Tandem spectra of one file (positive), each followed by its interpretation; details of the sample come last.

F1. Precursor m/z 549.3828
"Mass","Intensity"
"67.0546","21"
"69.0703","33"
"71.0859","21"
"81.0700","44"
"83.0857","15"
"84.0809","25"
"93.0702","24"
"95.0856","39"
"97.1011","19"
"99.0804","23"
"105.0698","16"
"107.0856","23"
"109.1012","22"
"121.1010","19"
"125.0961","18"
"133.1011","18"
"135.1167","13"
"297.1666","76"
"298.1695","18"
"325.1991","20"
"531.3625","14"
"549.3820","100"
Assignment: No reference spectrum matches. Formula: undetermined. Low-mass fragments fit 135.1167 C10H15+, 109.1012 C8H13+, 107.0856 C8H11+, 105.0698 C8H9+, 97.1011 C7H13+, 95.0856 C7H11+, 93.0702 C7H9+, 84.0809 C5H10N+, 83.0857 C6H11+, 81.0700 C6H9+, 71.0859 C5H11+, 69.0703 C5H9+, 67.0546 C5H7+. Possible markers: 84.0809 (lysine or pipecolate immonium). tR 321 s.

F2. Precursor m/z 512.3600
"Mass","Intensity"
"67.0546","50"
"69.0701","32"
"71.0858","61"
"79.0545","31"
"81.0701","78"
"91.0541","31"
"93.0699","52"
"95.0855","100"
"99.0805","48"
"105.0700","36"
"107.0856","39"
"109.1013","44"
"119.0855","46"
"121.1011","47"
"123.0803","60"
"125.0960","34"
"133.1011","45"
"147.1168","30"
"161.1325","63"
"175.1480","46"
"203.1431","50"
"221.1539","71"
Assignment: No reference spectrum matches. Formula candidates: C28H50NO7+ (score 0.20, explains 100%). Low-mass fragments fit 161.1325 C12H17+, 147.1168 C11H15+, 119.0855 C9H11+, 109.1013 C8H13+, 107.0856 C8H11+, 105.0700 C8H9+, 95.0855 C7H11+, 93.0699 C7H9+, 91.0541 C7H7+, 81.0701 C6H9+, 79.0545 C6H7+, 71.0858 C5H11+, 69.0701 C5H9+, 67.0546 C5H7+. Possible markers: 91.0541 (benzyl or tropylium). tR 313 s.

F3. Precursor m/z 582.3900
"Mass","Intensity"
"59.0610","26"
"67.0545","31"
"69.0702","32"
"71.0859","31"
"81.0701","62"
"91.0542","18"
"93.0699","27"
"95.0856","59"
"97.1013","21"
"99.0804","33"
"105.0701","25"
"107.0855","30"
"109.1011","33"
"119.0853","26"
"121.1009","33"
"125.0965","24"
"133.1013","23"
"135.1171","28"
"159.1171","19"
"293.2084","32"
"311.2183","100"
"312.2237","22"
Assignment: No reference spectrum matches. Formula: undetermined. Low-mass fragments fit 159.1171 C12H15+, 135.1171 C10H15+, 125.0965 C8H13O+, 119.0853 C9H11+, 109.1011 C8H13+, 107.0855 C8H11+, 105.0701 C8H9+, 97.1013 C7H13+, 95.0856 C7H11+, 93.0699 C7H9+, 91.0542 C7H7+, 81.0701 C6H9+, 71.0859 C5H11+, 69.0702 C5H9+, 67.0545 C5H7+, 59.0610 C2H7N2+. Possible markers: 91.0542 (benzyl or tropylium). tR 311 s.

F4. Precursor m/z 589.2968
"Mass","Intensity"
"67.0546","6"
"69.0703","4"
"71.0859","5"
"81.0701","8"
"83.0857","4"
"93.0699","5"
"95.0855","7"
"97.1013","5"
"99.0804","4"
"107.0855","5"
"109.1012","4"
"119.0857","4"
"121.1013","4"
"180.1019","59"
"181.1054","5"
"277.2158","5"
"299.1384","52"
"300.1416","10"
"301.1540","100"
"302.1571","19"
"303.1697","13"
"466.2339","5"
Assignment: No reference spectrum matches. Formula: undetermined. Low-mass fragments fit 107.0855 C8H11+, 95.0855 C7H11+, 81.0701 C6H9+, 71.0859 C5H11+, 67.0546 C5H7+. tR 319 s.

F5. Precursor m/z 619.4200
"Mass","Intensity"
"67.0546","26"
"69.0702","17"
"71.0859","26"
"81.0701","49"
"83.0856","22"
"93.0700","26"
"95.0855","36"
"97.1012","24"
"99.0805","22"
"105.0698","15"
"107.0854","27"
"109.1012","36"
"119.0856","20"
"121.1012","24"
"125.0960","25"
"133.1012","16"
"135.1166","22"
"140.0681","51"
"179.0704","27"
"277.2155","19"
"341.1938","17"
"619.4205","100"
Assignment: The ion is C36H59O8+. tR 317 s.
Annotated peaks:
  m/z 67.0546 C5H7+
  m/z 69.0702 C5H9+
  m/z 71.0859 C5H11+
  m/z 81.0701 C6H9+
  m/z 83.0856 C6H11+
  m/z 93.0700 C7H9+
  m/z 95.0855 C7H11+
  m/z 97.1012 C7H13+
  m/z 99.0805 C6H11O+
  m/z 105.0698 C8H9+
  m/z 107.0854 C8H11+
  m/z 109.1012 C8H13+
  m/z 119.0856 C9H11+
  m/z 125.0960 C8H13O+
  m/z 135.1166 C10H15+
  m/z 179.0704 C10H11O3+
  m/z 277.2155 C18H29O2+
  m/z 341.1938 C18H29O6+
  m/z 619.4205 precursor

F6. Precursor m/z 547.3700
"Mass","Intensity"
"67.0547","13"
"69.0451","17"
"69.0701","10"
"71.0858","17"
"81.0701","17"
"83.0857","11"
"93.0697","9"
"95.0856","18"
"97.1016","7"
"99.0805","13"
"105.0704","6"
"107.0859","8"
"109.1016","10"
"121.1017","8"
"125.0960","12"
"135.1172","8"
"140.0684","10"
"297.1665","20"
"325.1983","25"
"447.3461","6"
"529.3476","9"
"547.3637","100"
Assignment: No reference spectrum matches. Formula: undetermined. Low-mass fragments fit 135.1172 C10H15+, 109.1016 C8H13+, 107.0859 C8H11+, 105.0704 C8H9+, 97.1016 C7H13+, 95.0856 C7H11+, 93.0697 C7H9+, 83.0857 C6H11+, 81.0701 C6H9+, 71.0858 C5H11+, 69.0701 C5H9+, 69.0451 C3H5N2+, 67.0547 C5H7+. tR 313 s.

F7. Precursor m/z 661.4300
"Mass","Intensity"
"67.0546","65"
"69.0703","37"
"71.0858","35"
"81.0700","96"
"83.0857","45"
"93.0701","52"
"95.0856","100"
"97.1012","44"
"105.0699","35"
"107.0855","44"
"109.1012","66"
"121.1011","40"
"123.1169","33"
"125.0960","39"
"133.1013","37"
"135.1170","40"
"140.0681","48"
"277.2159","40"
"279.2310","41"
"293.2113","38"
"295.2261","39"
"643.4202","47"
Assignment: Ion formula probably C38H61O9+. tR 320 s.
Annotated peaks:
  m/z 67.0546 C5H7+
  m/z 69.0703 C5H9+
  m/z 71.0858 C5H11+
  m/z 81.0700 C6H9+
  m/z 83.0857 C6H11+
  m/z 93.0701 C7H9+
  m/z 95.0856 C7H11+
  m/z 97.1012 C7H13+
  m/z 105.0699 C8H9+
  m/z 107.0855 C8H11+
  m/z 109.1012 C8H13+
  m/z 123.1169 C9H15+
  m/z 125.0960 C8H13O+
  m/z 135.1170 C10H15+
  m/z 277.2159 C18H29O2+
  m/z 279.2310 C18H31O2+
  m/z 293.2113 C18H29O3+
  m/z 295.2261 C18H31O3+
  m/z 643.4202 C38H59O8+ (H2O lost)

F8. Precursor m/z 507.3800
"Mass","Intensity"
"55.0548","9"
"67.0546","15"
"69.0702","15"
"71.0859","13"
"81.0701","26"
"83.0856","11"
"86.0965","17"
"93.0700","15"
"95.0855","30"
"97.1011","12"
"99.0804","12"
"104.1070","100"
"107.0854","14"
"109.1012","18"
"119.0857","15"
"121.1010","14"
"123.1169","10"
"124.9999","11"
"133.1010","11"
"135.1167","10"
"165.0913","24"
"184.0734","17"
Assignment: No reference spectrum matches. Formula candidates: C29H51N2O5+ (score 0.30, explains 96%). Low-mass fragments fit 135.1167 C10H15+, 123.1169 C9H15+, 119.0857 C9H11+, 109.1012 C8H13+, 107.0854 C8H11+, 104.1070 C5H14NO+, 97.1011 C7H13+, 95.0855 C7H11+, 93.0700 C7H9+, 86.0965 C5H12N+, 83.0856 C6H11+, 81.0701 C6H9+, 71.0859 C5H11+, 69.0702 C5H9+, 67.0546 C5H7+, 55.0548 C4H7+. Possible markers: 104.1070 (choline). tR 316 s.

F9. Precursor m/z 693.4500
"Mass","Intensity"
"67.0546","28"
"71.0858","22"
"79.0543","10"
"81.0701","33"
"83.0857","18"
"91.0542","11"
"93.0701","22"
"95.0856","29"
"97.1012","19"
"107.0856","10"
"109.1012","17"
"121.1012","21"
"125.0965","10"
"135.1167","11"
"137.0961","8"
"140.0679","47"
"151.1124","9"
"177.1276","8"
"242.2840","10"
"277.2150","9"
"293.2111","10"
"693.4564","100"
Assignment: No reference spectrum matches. Formula: undetermined. Low-mass fragments fit 151.1124 C10H15O+, 135.1167 C10H15+, 125.0965 C8H13O+, 109.1012 C8H13+, 107.0856 C8H11+, 97.1012 C7H13+, 95.0856 C7H11+, 93.0701 C7H9+, 91.0542 C7H7+, 83.0857 C6H11+, 81.0701 C6H9+, 79.0543 C6H7+, 71.0858 C5H11+, 67.0546 C5H7+. Possible markers: 91.0542 (benzyl or tropylium). tR 320 s.

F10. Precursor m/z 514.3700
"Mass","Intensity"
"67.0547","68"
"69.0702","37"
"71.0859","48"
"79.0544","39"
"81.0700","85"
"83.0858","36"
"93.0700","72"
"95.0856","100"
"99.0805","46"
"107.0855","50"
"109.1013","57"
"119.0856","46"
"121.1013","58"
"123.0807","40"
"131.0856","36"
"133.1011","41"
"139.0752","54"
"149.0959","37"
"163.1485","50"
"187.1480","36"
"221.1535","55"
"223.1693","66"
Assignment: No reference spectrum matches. Formula candidates: C35H48NO2+ (score 0.17, explains 100%); C28H52NO7+ (score 0.09, explains 100%). Low-mass fragments fit 163.1485 C12H19+, 131.0856 C10H11+, 123.0807 C8H11O+, 119.0856 C9H11+, 109.1013 C8H13+, 107.0855 C8H11+, 95.0856 C7H11+, 93.0700 C7H9+, 83.0858 C6H11+, 81.0700 C6H9+, 79.0544 C6H7+, 71.0859 C5H11+, 69.0702 C5H9+, 67.0547 C5H7+. tR 311 s.

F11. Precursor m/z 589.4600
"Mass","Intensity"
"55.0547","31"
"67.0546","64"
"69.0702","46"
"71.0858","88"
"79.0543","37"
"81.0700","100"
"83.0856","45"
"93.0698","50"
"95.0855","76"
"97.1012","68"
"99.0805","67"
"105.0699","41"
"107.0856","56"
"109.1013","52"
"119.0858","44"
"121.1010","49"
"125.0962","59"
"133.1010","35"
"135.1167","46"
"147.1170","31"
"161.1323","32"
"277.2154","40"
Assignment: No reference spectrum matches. Formula candidates: C40H61O3+ (score 0.46, explains 100%); C33H66O6P+ (score 0.20, explains 100%). Low-mass fragments fit 161.1323 C12H17+, 147.1170 C11H15+, 135.1167 C10H15+, 119.0858 C9H11+, 109.1013 C8H13+, 107.0856 C8H11+, 105.0699 C8H9+, 97.1012 C7H13+, 95.0855 C7H11+, 93.0698 C7H9+, 83.0856 C6H11+, 81.0700 C6H9+, 79.0543 C6H7+, 71.0858 C5H11+, 69.0702 C5H9+, 67.0546 C5H7+, 55.0547 C4H7+. tR 313 s.

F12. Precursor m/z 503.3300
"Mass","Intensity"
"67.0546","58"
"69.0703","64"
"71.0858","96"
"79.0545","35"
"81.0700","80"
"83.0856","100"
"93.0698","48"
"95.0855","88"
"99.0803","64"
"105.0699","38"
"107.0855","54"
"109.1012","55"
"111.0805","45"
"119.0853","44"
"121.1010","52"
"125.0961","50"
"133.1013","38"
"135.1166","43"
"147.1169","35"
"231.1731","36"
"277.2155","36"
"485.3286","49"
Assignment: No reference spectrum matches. Formula candidates: C29H47N2O3S+ (score 0.16, explains 95%); C37H43O+ (score 0.10, explains 91%). Low-mass fragments fit 147.1169 C11H15+, 135.1166 C10H15+, 119.0853 C9H11+, 109.1012 C8H13+, 107.0855 C8H11+, 105.0699 C8H9+, 95.0855 C7H11+, 93.0698 C7H9+, 83.0856 C6H11+, 81.0700 C6H9+, 79.0545 C6H7+, 71.0858 C5H11+, 69.0703 C5H9+, 67.0546 C5H7+. tR 309 s.

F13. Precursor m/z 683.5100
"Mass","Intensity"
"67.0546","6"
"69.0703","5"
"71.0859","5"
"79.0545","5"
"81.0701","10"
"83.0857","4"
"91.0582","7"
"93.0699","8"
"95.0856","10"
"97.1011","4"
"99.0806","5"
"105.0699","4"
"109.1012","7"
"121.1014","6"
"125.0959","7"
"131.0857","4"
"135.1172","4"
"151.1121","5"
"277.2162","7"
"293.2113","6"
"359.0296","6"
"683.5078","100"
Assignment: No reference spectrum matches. Formula: undetermined. Low-mass fragments fit 151.1121 C10H15O+, 135.1172 C10H15+, 131.0857 C10H11+, 109.1012 C8H13+, 105.0699 C8H9+, 97.1011 C7H13+, 95.0856 C7H11+, 93.0699 C7H9+, 83.0857 C6H11+, 81.0701 C6H9+, 79.0545 C6H7+, 71.0859 C5H11+, 69.0703 C5H9+, 67.0546 C5H7+. tR 310 s.

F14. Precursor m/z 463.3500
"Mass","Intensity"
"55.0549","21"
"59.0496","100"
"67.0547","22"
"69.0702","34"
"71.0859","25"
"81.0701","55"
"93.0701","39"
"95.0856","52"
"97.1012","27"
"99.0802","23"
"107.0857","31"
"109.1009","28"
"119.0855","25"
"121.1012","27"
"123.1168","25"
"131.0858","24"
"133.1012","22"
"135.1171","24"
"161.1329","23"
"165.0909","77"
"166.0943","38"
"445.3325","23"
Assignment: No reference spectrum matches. Formula candidates: C27H47N2O4+ (score 0.18, explains 96%). Low-mass fragments fit 161.1329 C12H17+, 135.1171 C10H15+, 131.0858 C10H11+, 123.1168 C9H15+, 119.0855 C9H11+, 109.1009 C8H13+, 107.0857 C8H11+, 97.1012 C7H13+, 95.0856 C7H11+, 93.0701 C7H9+, 81.0701 C6H9+, 71.0859 C5H11+, 69.0702 C5H9+, 67.0547 C5H7+, 59.0496 C3H7O+, 55.0549 C4H7+. tR 321 s.

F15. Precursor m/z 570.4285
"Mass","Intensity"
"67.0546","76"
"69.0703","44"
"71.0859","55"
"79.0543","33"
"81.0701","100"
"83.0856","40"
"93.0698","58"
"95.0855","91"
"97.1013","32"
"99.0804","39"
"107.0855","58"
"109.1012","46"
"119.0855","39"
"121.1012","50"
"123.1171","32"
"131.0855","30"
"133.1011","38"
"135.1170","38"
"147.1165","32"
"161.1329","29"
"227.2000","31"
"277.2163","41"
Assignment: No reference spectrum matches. Formula candidates: C39H56NO2+ (score 0.30, explains 100%). Low-mass fragments fit 161.1329 C12H17+, 147.1165 C11H15+, 135.1170 C10H15+, 131.0855 C10H11+, 123.1171 C9H15+, 119.0855 C9H11+, 109.1012 C8H13+, 107.0855 C8H11+, 97.1013 C7H13+, 95.0855 C7H11+, 93.0698 C7H9+, 83.0856 C6H11+, 81.0701 C6H9+, 79.0543 C6H7+, 71.0859 C5H11+, 69.0703 C5H9+, 67.0546 C5H7+. tR 319 s.

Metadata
Species: Mus musculus
MS platform: Q Exactive
Preparation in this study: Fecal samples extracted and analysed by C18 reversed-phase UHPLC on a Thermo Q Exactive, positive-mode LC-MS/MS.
Strain: C57BL/6N
Latitude and longitude as deposited: 42.06 N, 87.67 W
Treatment: sleep disruption
Material: feces
Time: before sleep disruption
Method: C18 RP UHPLC, Q Exactive, positive mode
Medium: regular chow diet
Study: ONR MouseStudy
